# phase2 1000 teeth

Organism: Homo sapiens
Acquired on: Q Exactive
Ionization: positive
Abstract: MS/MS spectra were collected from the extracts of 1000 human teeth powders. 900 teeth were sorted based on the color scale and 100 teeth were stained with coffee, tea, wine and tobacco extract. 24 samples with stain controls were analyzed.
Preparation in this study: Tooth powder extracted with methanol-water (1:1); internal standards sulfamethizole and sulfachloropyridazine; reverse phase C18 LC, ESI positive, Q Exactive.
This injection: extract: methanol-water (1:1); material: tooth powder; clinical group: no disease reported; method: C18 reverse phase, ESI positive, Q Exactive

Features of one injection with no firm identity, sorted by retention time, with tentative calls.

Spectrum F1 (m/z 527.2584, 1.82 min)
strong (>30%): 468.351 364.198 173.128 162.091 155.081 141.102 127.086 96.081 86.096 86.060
Tentative formulas, best first: C25H39N2O10+ 0.59. Under C25H39N2O10+: main product ions: 173.128 C8H17N2O2+, 162.091 C10H12NO+, 155.081 C7H11N2O2+, 141.102 C7H13N2O+, 127.086 C6H11N2O+, 96.081 C6H10N+, 86.096 C5H12N+, 86.060 C4H8NO+.

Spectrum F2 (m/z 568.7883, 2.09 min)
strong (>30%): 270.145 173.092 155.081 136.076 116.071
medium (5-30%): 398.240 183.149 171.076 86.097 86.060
By mass alone: 173.092 C7H13N2O3+, 171.076 C7H11N2O3+, 155.081 C7H11N2O2+, 136.076 C8H10NO+, 116.071 C5H10NO2+, 86.097 C5H12N+, 86.060 C4H8NO+. Often a marker: 136.076 (tyrosine immonium), 86.097 (leucine or isoleucine immonium); isomers are possible.

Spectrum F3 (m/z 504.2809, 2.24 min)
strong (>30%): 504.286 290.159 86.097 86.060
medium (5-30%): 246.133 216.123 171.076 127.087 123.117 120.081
By mass alone: 171.076 C7H11N2O3+, 127.087 C6H11N2O+, 123.117 C9H15+, 120.081 C8H10N+, 86.097 C5H12N+, 86.060 C4H8NO+. Often a marker: 120.081 (phenylalanine immonium), 86.097 (leucine or isoleucine immonium); isomers are possible. Tentative formulas, best first: C25H38N5O6+ 0.13.

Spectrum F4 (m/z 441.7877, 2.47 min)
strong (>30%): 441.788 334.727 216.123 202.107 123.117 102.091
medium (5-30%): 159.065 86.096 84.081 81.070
By mass alone: 123.117 C9H15+, 102.091 C5H12NO+, 86.096 C5H12N+, 84.081 C5H10N+, 81.070 C6H9+. Often a marker: 86.096 (leucine or isoleucine immonium), 84.081 (lysine or pipecolate immonium); isomers are possible.

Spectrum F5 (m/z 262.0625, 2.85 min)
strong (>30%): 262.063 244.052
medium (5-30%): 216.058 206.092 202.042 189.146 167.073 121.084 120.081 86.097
[M+H]+ of C14H12ClNO2, probably 3-(4-chlorophenyl)-3-pyridin-2-ylpropanoic acid, O=C(O)CC(c1ccc(Cl)cc1)c1ccccn1. Likely class: Phenylpropanoic acids.
Peak formulas, by exact mass: 120.081 C8H10N+; 167.073 C12H9N+•; 202.042 C12H9ClN+ (*C(c1ccc(Cl)cc1)c1ccccn1); 216.058 C13H11ClN+ (CH2O2 lost); 244.052 C14H11ClNO+ (H2O lost); 262.063 C14H13ClNO2+ (precursor)
Chance of each structure for C14H12ClNO2 [M+H]+: 3-(4-chlorophenyl)-3-pyridin-2-ylpropanoic acid, O=C(O)CC(c1ccc(Cl)cc1)c1ccccn1: 75%; not listed: 25%

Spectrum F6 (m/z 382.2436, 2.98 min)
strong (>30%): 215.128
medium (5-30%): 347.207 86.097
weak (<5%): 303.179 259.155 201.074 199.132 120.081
Likely formula C17H32O8 ([M+NH4]+, ion C17H36NO8+). Some main peaks are unassigned, so the spectrum may be mixed.

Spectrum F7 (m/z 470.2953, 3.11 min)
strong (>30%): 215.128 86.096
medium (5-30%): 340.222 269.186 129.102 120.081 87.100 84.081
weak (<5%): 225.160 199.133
The ion is C21H44NO10+. A better scan would help confirm this.
Peak formulas, by exact mass: 199.133 C11H19O3+; 215.128 C11H19O4+

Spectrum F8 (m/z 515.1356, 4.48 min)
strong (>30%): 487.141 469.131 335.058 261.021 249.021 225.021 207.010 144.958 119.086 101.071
Precursor loses CO to 487.141, CH2O2 to 469.131. By mass alone: 119.086 C9H11+, 101.071 C4H9N2O+.

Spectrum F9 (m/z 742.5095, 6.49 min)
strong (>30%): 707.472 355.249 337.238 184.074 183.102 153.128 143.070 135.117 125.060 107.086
Precursor loses H2O + NH3 to 707.472. By mass alone: 153.128 C10H17O+, 143.070 C7H11O3+, 135.117 C10H15+, 125.060 C7H9O2+, 107.086 C8H11+.

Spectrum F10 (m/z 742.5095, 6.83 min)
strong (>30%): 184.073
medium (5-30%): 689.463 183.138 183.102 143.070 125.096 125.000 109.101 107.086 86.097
By mass alone: 143.070 C7H11O3+, 125.096 C8H13O+, 109.101 C8H13+, 107.086 C8H11+, 86.097 C5H12N+.

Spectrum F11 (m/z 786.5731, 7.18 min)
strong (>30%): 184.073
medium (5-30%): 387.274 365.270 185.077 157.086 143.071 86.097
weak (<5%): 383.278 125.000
By mass alone: 157.086 C8H13O3+, 143.071 C7H11O3+, 86.097 C5H12N+.

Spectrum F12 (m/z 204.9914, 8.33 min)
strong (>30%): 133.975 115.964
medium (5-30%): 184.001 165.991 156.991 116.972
Reads as inorganic or metal-containing ion.
